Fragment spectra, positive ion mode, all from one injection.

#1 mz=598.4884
582.466 69
581.460 121 C31H65O9+ (NH3 lost)
372.232 135
371.228 612 C16H35O9+
327.200 98 C14H31O8+
283.176 125 C12H27O7+
265.168 82
239.148 87 C10H23O6+
221.139 142
211.242 206 C15H31+
195.122 54 C8H19O5+
177.112 635
134.089 150
133.086 999
Assignment: [M+NH4]+ of C31H64O9; a weak lead is CCCCCCCCCCCCCCCOCCOCCOCCOCCOCCOCCOCCOCCO or something close to it. Class: Organooxygen compounds. Retention time: 9.8 min.
Candidates for C31H64O9 [M+NH4]+, with the chance of each: CCCCCCCCCCCCCCCOCCOCCOCCOCCOCCOCCOCCOCCO 41% | something else 59%

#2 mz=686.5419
686.543 201 C35H76NO11+ (precursor)
670.524 98
669.517 221 C35H73O11+ (NH3 lost)
460.283 113
459.280 362 C20H43O11+
415.258 202 C18H39O10+
343.323 86
309.192 89 C14H29O7+
265.168 120
239.155 78
221.138 175 C10H21O5+
211.242 224 C15H31+
179.126 63 C8H19O4+
177.112 600 C8H17O4+
175.096 53 C8H15O4+
134.089 102
133.087 999 C6H13O3+
131.073 82
Assignment: Ion C35H76NO11+, likely [M+NH4]+ of C35H72O11; structure open. A better scan would help confirm this. Retention time: 9.7 min.
Candidates for C35H72O11 [M+NH4]+, with the chance of each: CCCCCCCCCCCCCCCOCCOCCOCCOCCOCCOCCOCCOCCOCCOCCO 33% | something else 67%

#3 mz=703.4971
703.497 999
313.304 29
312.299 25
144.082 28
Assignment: Ion formula probably C36H72NaO11+. This ion alone may not settle the call. Retention time: 10.7 min.

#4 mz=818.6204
818.617 763 C41H88NO14+ (precursor)
802.598 131
801.590 245 C41H85O14+ (NH3 lost)
735.526 90
591.366 120
353.215 88
343.319 181 C21H43O3+
309.191 99 C14H29O7+
299.295 221 C19H39O2+
265.165 190 C12H25O6+
221.139 178 C10H21O5+
211.241 222 C15H31+
177.113 777 C8H17O4+
175.098 128 C8H15O4+
161.118 102 C8H17O3+
134.089 91
133.087 999 C6H13O3+
117.091 132 C6H13O2+
Assignment: [M+NH4]+ of C41H84O14; a weak lead is CCCCCCCCCCCCCCCOCCOCCOCCOCCOCCOCCOCCOCCOCCOCCOCCOCCOCCO or something close to it. Retention time: 9.7 min.
Candidates for C41H84O14 [M+NH4]+, with the chance of each: CCCCCCCCCCCCCCCOCCOCCOCCOCCOCCOCCOCCOCCOCCOCCOCCOCCOCCO 38% | something else 62%

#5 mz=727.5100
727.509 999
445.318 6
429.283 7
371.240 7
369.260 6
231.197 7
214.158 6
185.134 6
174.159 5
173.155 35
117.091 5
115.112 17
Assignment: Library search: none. Ranked ion formulas (unconfirmed): C44H71O8+ 0.17; C39H71N2O10+ 0.10. Retention time: 12.3 min.

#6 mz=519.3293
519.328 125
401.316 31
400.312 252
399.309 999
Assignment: Ion C28H48NaO7+, likely [M+Na]+ of C28H48O7; structure open. Retention time: 10.9 min.
Candidates for C28H48O7 [M+Na]+, with the chance of each: CCCCCCCCCCCCCOCCOCCOCCOCCOC(=O)c1ccccc1O (in silico) 12% | something else 88%

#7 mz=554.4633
538.436 63 C28H60NO8+ (CH4 lost)
537.437 104 C29H61O8+ (NH3 lost)
328.208 98
327.201 656 C14H31O8+
284.183 42 C15H26NO4+
283.174 116 C12H27O7+
239.150 82 C10H23O6+
221.140 116
211.243 62 C15H31+
195.123 74 C8H19O5+
178.116 61
177.112 436
134.090 59
133.086 999
127.148 64 C9H19+
89.061 57
Assignment: [M+NH4]+ of C29H60O8; a weak lead is CCCCCCCCCCCCCCCOCCOCCOCCOCCOCCOCCOCCO or something close to it. Class: Organooxygen compounds. Retention time: 9.8 min.
Candidates for C29H60O8 [M+NH4]+, with the chance of each: CCCCCCCCCCCCCCCOCCOCCOCCOCCOCCOCCOCCO 54% | something else 46%

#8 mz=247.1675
206.141 39
189.113 41 C10H13N4+ (C2H6N2 lost)
165.114 147 C8H13N4+ (C4H6N2 lost)
149.087 49
148.087 383 C8H10N3+ (C4H9N3 lost)
125.091 72
124.088 999 C6H10N3+ (C6H9N3 lost)
107.061 85 C6H7N2+ (C6H12N4 lost)
Assignment: Ion formula probably C12H19N6+. Retention time: 14.2 min.

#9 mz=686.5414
686.541 240 C35H76NO11+ (precursor)
670.519 74
669.513 166 C35H73O11+ (NH3 lost)
460.284 75
459.283 320 C20H43O11+
415.257 82 C18H39O10+
371.234 64
353.216 66 C16H33O8+
343.319 67 C21H43O3+
309.192 85 C14H29O7+
265.166 77 C12H25O6+
221.139 168 C10H21O5+
211.242 194 C15H31+
177.113 453 C8H17O4+
175.096 78 C8H15O4+
134.091 66
133.086 999 C6H13O3+
131.070 79 C6H11O3+
Assignment: Ion C35H76NO11+, likely [M+NH4]+ of C35H72O11; structure open. A better scan would help confirm this. Retention time: 9.7 min.
Candidates for C35H72O11 [M+NH4]+, with the chance of each: CCCCCCCCCCCCCCCOCCOCCOCCOCCOCCOCCOCCOCCOCCOCCO 33% | something else 67%

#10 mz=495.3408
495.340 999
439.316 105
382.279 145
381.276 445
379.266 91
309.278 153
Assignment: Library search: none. Ranked ion formulas (unconfirmed): C27H47N2O6+ 0.13. Retention time: 10.2 min.

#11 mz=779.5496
779.549 999 C39H80NaO13+ (precursor)
597.489 5
133.086 6 C6H13O3+
Assignment: [M+Na]+ of C39H80O13; a weak lead is CCCCCCCCCCCCCCCOCCOCCOCCOCCOCCOCCOCCOCCOCCOCCOCCOCCO or something close to it. This ion alone may not settle the call. Retention time: 9.7 min.

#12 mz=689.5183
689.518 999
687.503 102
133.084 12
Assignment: Ion formula probably C38H74O8P+. A better scan would help confirm this. Retention time: 11.2 min.

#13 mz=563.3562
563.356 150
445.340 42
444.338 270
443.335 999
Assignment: Ion formula probably C30H52NaO8+. Retention time: 10.9 min.
Candidates for C30H52O8 [M+Na]+, with the chance of each: CCCCCCCCCCCCCOCCOCCOCCOCCOCCOC(=O)c1ccccc1O (in silico) 14% | something else 86%

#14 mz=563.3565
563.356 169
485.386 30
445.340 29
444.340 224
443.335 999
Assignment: Ion formula probably C30H52NaO8+. Retention time: 10.9 min.
Candidates for C30H52O8 [M+Na]+, with the chance of each: CCCCCCCCCCCCCOCCOCCOCCOCCOCCOC(=O)c1ccccc1O (in silico) 14% | something else 86%

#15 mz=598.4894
582.458 72 C30H64NO9+ (CH4 lost)
581.461 154 C31H65O9+ (NH3 lost)
372.227 171
371.228 558 C16H35O9+
327.201 87 C14H31O8+
283.176 125 C12H27O7+
265.168 87
239.150 107 C10H23O6+
221.142 126
211.240 151 C15H31+
179.123 56
178.120 90
177.112 623
175.097 81 C8H15O4+
155.176 57
134.089 56
133.087 999
131.069 60 C6H11O3+
Assignment: [M+NH4]+ of C31H64O9; a weak lead is CCCCCCCCCCCCCCCOCCOCCOCCOCCOCCOCCOCCOCCO or something close to it. Retention time: 9.8 min.
Candidates for C31H64O9 [M+NH4]+, with the chance of each: CCCCCCCCCCCCCCCOCCOCCOCCOCCOCCOCCOCCOCCO 41% | something else 59%

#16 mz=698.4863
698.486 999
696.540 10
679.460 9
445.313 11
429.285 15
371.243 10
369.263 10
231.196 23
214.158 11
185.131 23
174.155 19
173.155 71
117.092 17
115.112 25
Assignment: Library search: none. Ranked ion formulas (unconfirmed): C38H68NO10+ 0.13. Retention time: 12.0 min.

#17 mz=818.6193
818.619 899 C41H88NO14+ (precursor)
802.594 140
801.590 315 C41H85O14+ (NH3 lost)
591.353 175 C26H55O14+
353.216 85 C16H33O8+
343.320 148 C21H43O3+
299.294 189 C19H39O2+
265.165 147 C12H25O6+
255.272 98
221.139 308 C10H21O5+
211.242 182 C15H31+
178.115 110
177.113 892 C8H17O4+
175.096 180 C8H15O4+
161.116 126 C8H17O3+
134.090 103
133.087 999 C6H13O3+
117.090 123 C6H13O2+
Assignment: [M+NH4]+ of C41H84O14; a weak lead is CCCCCCCCCCCCCCCOCCOCCOCCOCCOCCOCCOCCOCCOCCOCCOCCOCCOCCO or something close to it. Retention time: 9.7 min.
Candidates for C41H84O14 [M+NH4]+, with the chance of each: CCCCCCCCCCCCCCCOCCOCCOCCOCCOCCOCCOCCOCCOCCOCCOCCOCCOCCO 38% | something else 62%

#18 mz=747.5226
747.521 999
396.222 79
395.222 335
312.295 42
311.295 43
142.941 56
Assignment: Ion formula probably C38H76NaO12+. A better scan would help confirm this. Retention time: 10.6 min.

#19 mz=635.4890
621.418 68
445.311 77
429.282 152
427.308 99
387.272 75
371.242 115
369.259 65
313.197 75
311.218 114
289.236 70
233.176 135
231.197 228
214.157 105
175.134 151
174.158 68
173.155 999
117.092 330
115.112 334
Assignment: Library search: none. Ranked ion formulas (unconfirmed): C38H67O7+ 0.44. Retention time: 11.5 min.

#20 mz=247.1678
189.114 40 C10H13N4+ (C2H6N2 lost)
165.113 153 C8H13N4+ (C4H6N2 lost)
149.088 37
148.087 339 C8H10N3+ (C4H9N3 lost)
125.089 72
124.088 999 C6H10N3+ (C6H9N3 lost)
107.062 89 C6H7N2+ (C6H12N4 lost)
Assignment: Ion formula probably C12H19N6+. Retention time: 14.2 min.

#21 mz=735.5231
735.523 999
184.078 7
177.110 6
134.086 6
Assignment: Ion formula C37H76NaO12+; adduct and structure open. This ion alone may not settle the call. Retention time: 9.7 min.

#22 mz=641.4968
641.497 999 C35H70NaO8+ (precursor)
639.508 62
283.264 113 C18H35O2+
Assignment: Ion formula probably C35H70NaO8+. A better scan would help confirm this. Retention time: 12.2 min.
Candidates for C35H70O8 [M+Na]+, with the chance of each: CCCCCCCCCCCCCCCC(=O)OCCOCCOCCOCCOCCOCCOCCCCCCC 29% | something else 71%

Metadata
Species named by the depositors: Homo sapiens
Mass spectrometer: maXis
Preparation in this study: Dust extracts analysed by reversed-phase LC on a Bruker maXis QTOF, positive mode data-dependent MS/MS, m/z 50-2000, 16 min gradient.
Health: no asthma
Material: child mattress dust
Data set: Mattress Dust
